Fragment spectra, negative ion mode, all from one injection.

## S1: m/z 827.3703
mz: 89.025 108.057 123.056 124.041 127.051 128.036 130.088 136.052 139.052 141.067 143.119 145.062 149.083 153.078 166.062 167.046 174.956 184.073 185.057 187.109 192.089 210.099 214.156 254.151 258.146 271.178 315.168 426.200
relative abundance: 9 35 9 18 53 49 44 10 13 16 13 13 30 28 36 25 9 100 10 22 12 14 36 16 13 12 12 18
Low-mass fragments fit 145.062 C5H9N2O3-, 143.119 C7H15N2O-, 141.067 C6H9N2O2-, 139.052 C6H7N2O2-, 130.088 C6H12NO2-, 128.036 C5H6NO3-, 127.051 C5H7N2O2-, 124.041 C6H6NO2-, 123.056 C6H7N2O-, 89.025 C3H5O3-. No confident formula. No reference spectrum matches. Collision energy 50.

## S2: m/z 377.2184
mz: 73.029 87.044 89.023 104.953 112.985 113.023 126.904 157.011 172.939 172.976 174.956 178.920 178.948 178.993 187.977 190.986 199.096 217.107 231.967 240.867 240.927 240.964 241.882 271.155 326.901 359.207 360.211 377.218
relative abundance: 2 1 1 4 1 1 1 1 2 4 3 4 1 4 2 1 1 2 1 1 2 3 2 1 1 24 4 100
Losses from the precursor: H2O to 359.207. Tentative formulas, best first: C18H33O8- (score 0.80, explains 19%). If right, neutral C18H34O8, [M-H]-. Under C18H33O8-: main product ions: 359.207 C18H31O7-, 271.155 C14H23O5-, 217.107 C10H17O5-, 89.023 C3H5O3-, 87.044 C4H7O2-, 73.029 C3H5O2-. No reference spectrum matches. Collision energy 30.

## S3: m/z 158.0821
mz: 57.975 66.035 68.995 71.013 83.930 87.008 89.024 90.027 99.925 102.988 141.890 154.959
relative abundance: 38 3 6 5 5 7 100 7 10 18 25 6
label: - - - [C3H3O2- loss of C4H9NO] - [C3H3O3- loss of C4H9N] [C3H5O3- loss of C4H7N] - - - - -
C7H12NO3-; most likely C7H13NO3 as [M-H]-. No structure assigned. Collision energy 50.

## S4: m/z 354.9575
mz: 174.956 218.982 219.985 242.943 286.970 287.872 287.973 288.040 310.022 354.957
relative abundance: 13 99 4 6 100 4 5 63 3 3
Reads as inorganic or metal-containing ion. Collision energy 10.

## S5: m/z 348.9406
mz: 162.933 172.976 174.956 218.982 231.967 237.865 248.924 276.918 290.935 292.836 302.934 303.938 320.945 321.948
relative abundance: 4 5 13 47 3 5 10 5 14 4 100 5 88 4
Reads as inorganic or metal-containing ion. Collision energy 20.

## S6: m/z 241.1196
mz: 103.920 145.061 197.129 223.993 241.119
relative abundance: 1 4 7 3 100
label: - [C5H9N2O3- loss of C6H8O] [C10H17N2O2- loss of CO2] - [C11H17N2O4- (precursor)]
C11H17N2O4-; most likely C11H18N2O4 as [M-H]-. No structure assigned. Collision energy 10.
Structure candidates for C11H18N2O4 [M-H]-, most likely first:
0.26 Pyroglutamylleucine, CC(C)CC(NC(=O)C1CCC(=O)N1)C(=O)O
0.06 CC(C)CC1NC(=O)C(CCC(=O)O)NC1=O
0.06 PyroglutamylIsoleucine, CCC(C)C(NC(=O)C1CCC(=O)N1)C(=O)O
0.62 other

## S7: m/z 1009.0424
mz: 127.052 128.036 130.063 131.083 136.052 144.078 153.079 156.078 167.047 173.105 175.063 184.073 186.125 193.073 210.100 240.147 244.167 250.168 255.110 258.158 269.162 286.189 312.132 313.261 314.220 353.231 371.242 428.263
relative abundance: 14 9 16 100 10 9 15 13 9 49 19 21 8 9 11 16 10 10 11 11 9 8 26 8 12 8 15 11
Low-mass fragments fit 131.083 C5H11N2O2-, 128.036 C5H6NO3-, 127.052 C5H7N2O2-. No confident formula. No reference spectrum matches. Collision energy 50.

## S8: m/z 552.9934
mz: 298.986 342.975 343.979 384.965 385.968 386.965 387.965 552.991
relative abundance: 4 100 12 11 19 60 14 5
Reads as inorganic or metal-containing ion. Collision energy 10.

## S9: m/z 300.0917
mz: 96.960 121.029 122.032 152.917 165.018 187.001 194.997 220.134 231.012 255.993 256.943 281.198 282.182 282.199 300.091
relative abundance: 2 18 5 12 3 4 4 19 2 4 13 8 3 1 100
C13H18NO5S-; most likely C13H19NO5S as [M-H]-. No structure assigned. Collision energy 25.

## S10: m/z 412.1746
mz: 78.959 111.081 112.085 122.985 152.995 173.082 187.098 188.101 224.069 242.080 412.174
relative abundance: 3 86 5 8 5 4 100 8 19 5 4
Tentative formulas, best first: C16H31NO9P- (score 0.56, explains 86%). Under C16H31NO9P-: fragment formulas: 242.080 C7H17NO6P-, 224.069 C7H15NO5P-, 187.098 C9H15O4-, 173.082 C8H13O4-, 152.995 C3H6O5P-, 122.985 C2H4O4P-, 111.081 C7H11O-. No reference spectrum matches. Collision energy 30.

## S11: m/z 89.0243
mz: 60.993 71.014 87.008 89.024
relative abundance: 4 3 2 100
label: [CHO3- loss of C2H4] [C3H3O2- loss of H2O] - [C3H5O3- (precursor)]
Likely Lactic acid, CC(O)C(=O)O (C3H6O3, [M-H]-). Collision energy 20.
Structure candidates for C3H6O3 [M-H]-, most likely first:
0.87 Lactic acid, CC(O)C(=O)O
0.06 Dihydroxyacetone, O=C(CO)CO
0.07 other

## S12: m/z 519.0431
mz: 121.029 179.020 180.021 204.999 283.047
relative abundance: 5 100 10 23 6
Tentative formulas, best first: C22H15O15- (score 0.48, explains 100%). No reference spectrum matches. Collision energy 50.

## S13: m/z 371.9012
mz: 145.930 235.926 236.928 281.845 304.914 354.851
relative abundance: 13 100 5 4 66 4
Reads as inorganic or metal-containing ion. Collision energy 10.

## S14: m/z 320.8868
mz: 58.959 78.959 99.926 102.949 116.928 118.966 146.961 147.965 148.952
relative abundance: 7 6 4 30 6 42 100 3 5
Reads as inorganic or metal-containing ion. Collision energy 50.

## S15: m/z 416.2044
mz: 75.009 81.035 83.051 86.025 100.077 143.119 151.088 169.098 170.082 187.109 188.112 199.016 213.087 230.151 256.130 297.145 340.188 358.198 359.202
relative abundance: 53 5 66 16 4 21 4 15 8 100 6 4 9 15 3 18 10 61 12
Low-mass fragments fit 170.082 C8H12NO3-, 169.098 C8H13N2O2-, 143.119 C7H15N2O-, 86.025 C3H4NO2-, 83.051 C5H7O-, 81.035 C5H5O-, 75.009 C2H3O3-. Tentative formulas, best first: C18H30N3O8- (score 0.20, explains 90%). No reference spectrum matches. Collision energy 50.

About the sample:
Study organism: Homo sapiens
Dataset: Recurrent unidentified spectra of human plasma (consensus spectra)
